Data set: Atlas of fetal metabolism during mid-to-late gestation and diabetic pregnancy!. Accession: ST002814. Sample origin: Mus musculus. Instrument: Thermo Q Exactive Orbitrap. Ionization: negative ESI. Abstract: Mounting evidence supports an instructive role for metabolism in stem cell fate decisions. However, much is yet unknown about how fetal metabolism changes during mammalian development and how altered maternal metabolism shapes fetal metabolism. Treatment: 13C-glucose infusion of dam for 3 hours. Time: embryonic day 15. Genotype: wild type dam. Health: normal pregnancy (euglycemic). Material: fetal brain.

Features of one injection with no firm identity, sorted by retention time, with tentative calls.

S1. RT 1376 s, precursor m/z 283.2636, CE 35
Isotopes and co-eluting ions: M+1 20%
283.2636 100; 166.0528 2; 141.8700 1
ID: Composition C18H35O2-; not identified further. This scan alone may not settle the call.

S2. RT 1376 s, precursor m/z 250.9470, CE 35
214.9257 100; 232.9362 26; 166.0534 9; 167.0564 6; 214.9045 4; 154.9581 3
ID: Likely inorganic or metal-containing ion. Confidence 0.80.

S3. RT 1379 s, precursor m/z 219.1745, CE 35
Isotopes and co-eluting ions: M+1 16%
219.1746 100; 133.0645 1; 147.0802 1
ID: Ion formula probably C15H23O-.

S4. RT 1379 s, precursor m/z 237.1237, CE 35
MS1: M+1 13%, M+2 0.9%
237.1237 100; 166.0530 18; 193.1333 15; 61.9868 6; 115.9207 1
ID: Ion formula probably C12H17N2O3-. This scan alone may not settle the call.

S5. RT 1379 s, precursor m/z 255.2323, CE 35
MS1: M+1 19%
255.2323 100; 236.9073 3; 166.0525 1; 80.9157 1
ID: Likely formula C16H32O2 ([M-H]-, ion C16H31O2-).

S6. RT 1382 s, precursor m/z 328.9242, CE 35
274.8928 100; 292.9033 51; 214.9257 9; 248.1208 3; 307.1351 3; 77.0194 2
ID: Likely inorganic or metal-containing ion. Confidence 0.80.

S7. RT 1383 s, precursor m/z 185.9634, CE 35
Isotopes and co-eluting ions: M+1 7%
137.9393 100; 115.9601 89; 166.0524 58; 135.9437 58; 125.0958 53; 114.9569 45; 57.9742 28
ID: Likely inorganic or metal-containing ion. Confidence 0.80.

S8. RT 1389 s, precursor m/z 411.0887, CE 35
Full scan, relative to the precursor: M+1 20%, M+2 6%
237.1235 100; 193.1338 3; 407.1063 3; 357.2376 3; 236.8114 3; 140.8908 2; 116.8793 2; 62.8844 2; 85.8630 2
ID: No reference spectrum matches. Formula candidates: C13H19N2O13-, score 0.17.

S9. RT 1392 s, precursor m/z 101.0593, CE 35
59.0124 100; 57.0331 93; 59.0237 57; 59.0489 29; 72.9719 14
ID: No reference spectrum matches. No confident formula. Losses from the precursor: C3H6 to 59.0124. The spectrum may be mixed.

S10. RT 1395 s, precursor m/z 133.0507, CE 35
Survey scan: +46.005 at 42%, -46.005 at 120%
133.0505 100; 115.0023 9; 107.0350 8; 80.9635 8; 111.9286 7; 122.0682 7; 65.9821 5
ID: Ion formula probably C5H9O4-.

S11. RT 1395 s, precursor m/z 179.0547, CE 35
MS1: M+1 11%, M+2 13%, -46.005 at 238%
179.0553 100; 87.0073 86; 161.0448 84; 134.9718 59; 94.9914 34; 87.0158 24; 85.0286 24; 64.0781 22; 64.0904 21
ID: Composition C6H11O6-; not identified further.

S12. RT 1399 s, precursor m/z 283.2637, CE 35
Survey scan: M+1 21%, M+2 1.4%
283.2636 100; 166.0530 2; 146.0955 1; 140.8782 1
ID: Composition C18H35O2-; not identified further.

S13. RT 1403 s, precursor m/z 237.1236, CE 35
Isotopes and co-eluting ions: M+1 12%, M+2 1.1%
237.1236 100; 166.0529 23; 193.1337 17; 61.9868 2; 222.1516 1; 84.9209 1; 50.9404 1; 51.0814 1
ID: Ion formula probably C12H17N2O3-. This scan alone may not settle the call.

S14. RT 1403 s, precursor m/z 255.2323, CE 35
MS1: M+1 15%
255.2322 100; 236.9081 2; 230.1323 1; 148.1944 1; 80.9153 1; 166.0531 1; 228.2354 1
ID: Likely formula C16H32O2 ([M-H]-, ion C16H31O2-).

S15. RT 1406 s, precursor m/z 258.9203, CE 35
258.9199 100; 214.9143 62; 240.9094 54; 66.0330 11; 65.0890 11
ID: Likely inorganic or metal-containing ion. Confidence 0.65.

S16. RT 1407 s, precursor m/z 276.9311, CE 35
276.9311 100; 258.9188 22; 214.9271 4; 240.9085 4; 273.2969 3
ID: Likely inorganic or metal-containing ion. Confidence 0.80.

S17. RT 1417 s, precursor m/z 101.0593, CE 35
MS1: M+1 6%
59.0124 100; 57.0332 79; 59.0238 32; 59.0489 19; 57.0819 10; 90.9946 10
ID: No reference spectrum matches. No confident formula. Losses from the precursor: C2H2O to 59.0489, C3H6 to 59.0124.

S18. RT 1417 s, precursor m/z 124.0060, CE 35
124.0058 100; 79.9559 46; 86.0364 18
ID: Likely inorganic or metal-containing ion. This scan alone may not settle the call. Confidence 0.78.

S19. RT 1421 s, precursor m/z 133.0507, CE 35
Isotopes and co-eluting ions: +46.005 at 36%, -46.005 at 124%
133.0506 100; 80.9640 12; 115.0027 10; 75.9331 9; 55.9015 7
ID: Ion formula probably C5H9O4-.

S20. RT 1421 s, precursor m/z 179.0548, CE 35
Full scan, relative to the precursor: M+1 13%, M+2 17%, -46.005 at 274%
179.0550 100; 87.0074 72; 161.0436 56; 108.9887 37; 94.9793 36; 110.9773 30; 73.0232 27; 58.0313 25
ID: Composition C6H11O6-; not identified further. This scan alone may not settle the call.

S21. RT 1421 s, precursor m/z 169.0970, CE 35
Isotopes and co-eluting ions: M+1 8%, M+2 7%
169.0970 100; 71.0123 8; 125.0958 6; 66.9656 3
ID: Composition C8H13N2O2-; not identified further. This scan alone may not settle the call.

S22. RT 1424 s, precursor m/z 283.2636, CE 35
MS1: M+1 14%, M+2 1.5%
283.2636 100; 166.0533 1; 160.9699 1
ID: Composition C18H35O2-; not identified further. This scan alone may not settle the call.

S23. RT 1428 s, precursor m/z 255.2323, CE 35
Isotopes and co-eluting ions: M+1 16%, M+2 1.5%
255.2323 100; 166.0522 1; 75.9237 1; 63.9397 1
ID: Ion formula probably C16H31O2-.

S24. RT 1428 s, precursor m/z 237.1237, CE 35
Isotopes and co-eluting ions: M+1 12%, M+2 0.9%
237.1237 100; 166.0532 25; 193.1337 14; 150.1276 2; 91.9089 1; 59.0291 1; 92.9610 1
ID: Ion formula probably C12H17N2O3-.

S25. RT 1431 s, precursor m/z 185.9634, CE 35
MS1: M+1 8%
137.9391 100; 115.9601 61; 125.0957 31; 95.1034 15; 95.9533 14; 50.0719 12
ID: Likely inorganic or metal-containing ion. This scan alone may not settle the call. Confidence 0.78.
